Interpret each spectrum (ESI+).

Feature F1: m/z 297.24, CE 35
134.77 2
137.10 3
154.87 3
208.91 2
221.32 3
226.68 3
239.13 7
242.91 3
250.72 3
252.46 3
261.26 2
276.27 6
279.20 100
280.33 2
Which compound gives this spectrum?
Tentative composition C18H33O3+. A better scan would help confirm this. Eluted at 76.6 min.

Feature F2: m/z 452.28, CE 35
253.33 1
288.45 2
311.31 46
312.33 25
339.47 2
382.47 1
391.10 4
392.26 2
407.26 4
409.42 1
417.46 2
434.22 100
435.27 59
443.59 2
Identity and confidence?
Tentative composition C21H43NO7P+. The call may need more than this one scan. Eluted at 77.3 min.

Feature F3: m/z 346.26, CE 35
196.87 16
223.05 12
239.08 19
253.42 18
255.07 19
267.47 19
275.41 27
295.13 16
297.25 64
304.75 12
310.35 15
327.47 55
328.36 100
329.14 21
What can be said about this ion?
Tentative composition C18H36NO5+. The call may need more than this one scan. Eluted at 78.0 min.

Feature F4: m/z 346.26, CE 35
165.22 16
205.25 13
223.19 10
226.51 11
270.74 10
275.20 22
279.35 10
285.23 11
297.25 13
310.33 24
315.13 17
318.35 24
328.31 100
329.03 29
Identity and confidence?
Tentative composition C18H36NO5+. The call may need more than this one scan. Eluted at 77.4 min.

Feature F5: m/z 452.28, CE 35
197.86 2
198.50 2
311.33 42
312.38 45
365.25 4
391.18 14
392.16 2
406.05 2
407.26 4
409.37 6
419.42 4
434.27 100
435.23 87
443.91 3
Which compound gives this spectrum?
Tentative composition C21H43NO7P+. The call may need more than this one scan. Eluted at 77.3 min.

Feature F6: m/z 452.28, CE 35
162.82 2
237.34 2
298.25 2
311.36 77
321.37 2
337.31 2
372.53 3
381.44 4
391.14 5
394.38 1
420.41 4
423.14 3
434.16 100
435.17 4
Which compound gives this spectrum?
Tentative composition C21H43NO7P+. The call may need more than this one scan. Eluted at 77.1 min.

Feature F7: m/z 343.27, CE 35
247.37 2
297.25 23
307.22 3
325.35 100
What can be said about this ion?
Tentative composition C20H39O2S+. The call may need more than this one scan. Eluted at 77.7 min.

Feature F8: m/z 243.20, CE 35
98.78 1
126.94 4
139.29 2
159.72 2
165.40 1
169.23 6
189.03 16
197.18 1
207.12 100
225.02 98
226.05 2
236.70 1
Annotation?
Tentative composition C14H27O3+. The call may need more than this one scan. Eluted at 76.8 min.

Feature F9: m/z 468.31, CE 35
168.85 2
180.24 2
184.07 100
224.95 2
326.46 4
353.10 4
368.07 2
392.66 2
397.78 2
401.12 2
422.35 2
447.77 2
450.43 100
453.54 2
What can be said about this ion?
Tentative composition C22H47NO7P+. Likely class: Glycerophospholipids. A better scan would help confirm this. Eluted at 77.6 min.

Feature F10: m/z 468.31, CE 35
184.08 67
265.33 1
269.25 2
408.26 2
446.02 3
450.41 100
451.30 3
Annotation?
Tentative composition C22H47NO7P+. A better scan would help confirm this. Eluted at 77.6 min.

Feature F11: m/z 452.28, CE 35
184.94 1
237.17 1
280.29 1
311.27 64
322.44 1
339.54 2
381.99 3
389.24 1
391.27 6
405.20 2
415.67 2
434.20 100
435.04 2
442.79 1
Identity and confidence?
Tentative composition C21H43NO7P+. The call may need more than this one scan. Eluted at 77.2 min.

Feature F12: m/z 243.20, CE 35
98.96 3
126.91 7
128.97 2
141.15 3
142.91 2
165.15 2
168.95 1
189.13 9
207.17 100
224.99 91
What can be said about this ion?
Tentative composition C14H27O3+. The call may need more than this one scan. Eluted at 76.8 min.

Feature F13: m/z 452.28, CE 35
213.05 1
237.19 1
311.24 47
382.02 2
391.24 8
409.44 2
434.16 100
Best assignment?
Tentative composition C21H43NO7P+. The call may need more than this one scan. Eluted at 77.6 min.

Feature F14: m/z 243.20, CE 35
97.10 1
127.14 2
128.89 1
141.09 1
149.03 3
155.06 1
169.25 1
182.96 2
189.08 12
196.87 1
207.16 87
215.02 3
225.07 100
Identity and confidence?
Tentative composition C14H27O3+. The call may need more than this one scan. Eluted at 77.9 min.

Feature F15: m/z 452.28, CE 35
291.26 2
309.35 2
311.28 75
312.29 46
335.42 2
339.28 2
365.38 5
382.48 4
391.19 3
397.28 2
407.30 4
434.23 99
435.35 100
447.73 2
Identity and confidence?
Tentative composition C21H43NO7P+. The call may need more than this one scan. Eluted at 77.3 min.

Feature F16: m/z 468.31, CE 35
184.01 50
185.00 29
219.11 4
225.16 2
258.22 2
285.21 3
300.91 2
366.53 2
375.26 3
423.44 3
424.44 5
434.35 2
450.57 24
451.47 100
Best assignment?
Tentative composition C22H47NO7P+. A better scan would help confirm this. Eluted at 77.7 min.

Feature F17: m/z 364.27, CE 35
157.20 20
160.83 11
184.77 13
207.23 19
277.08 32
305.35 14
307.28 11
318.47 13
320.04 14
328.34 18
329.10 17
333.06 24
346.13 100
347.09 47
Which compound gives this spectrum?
Tentative composition C18H38NO6+. The call may need more than this one scan. Eluted at 77.4 min.

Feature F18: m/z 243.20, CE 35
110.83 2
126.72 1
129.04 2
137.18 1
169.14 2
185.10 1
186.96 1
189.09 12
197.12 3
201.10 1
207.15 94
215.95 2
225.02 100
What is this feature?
Tentative composition C14H27O3+. The call may need more than this one scan. Eluted at 77.3 min.

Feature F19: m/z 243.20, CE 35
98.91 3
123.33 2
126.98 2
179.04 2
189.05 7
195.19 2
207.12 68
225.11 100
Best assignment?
Tentative composition C14H27O3+. The call may need more than this one scan. Eluted at 77.3 min.

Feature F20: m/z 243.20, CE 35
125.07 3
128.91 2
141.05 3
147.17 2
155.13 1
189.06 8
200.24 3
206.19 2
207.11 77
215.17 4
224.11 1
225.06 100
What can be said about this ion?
Tentative composition C14H27O3+. The call may need more than this one scan. Eluted at 77.8 min.

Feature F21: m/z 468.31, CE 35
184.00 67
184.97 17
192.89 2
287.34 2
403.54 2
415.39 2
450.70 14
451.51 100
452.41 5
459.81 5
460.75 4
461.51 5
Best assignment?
Tentative composition C22H47NO7P+. A better scan would help confirm this. Eluted at 77.7 min.

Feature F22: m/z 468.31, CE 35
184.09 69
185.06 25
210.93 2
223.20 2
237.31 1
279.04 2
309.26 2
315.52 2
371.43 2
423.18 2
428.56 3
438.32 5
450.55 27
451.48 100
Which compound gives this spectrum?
Tentative composition C22H47NO7P+. A better scan would help confirm this. Eluted at 77.7 min.

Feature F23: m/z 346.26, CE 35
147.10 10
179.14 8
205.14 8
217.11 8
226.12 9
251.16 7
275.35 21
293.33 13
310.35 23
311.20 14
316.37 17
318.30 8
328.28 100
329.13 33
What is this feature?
Tentative composition C18H36NO5+. The call may need more than this one scan. Eluted at 77.2 min.

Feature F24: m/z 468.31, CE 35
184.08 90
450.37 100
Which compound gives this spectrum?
Tentative composition C22H47NO7P+. A better scan would help confirm this. Eluted at 77.9 min.

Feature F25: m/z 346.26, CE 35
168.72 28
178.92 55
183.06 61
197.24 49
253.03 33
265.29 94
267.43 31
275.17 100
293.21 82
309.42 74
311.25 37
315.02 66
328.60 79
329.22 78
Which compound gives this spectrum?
Tentative composition C18H36NO5+. The call may need more than this one scan. Eluted at 77.9 min.

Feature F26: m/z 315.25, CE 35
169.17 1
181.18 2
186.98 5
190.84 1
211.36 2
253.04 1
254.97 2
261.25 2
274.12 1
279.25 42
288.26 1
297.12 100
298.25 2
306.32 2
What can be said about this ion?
Tentative composition C18H35O4+. A better scan would help confirm this. Eluted at 77.9 min.

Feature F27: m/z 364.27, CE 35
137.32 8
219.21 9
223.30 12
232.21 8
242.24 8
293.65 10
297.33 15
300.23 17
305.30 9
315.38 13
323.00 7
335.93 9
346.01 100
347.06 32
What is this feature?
Tentative composition C18H38NO6+. The call may need more than this one scan. Eluted at 77.0 min.

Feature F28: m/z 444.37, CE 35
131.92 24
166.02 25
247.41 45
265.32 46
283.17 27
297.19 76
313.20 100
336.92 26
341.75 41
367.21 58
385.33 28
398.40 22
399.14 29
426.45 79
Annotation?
Tentative composition C25H50NO5+. The call may need more than this one scan. Eluted at 78.1 min.

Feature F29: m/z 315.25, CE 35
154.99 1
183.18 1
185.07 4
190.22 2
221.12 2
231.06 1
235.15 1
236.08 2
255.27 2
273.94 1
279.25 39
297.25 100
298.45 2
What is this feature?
Tentative composition C18H35O4+. A better scan would help confirm this. Eluted at 77.9 min.

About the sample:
Listed for the study as a whole: food metagenome, blank sample
MS platform: LTQ-FT (Thermo Fisher Scientific)
This injection: food: Cheese (Parmesan); organism: food metagenome
Study: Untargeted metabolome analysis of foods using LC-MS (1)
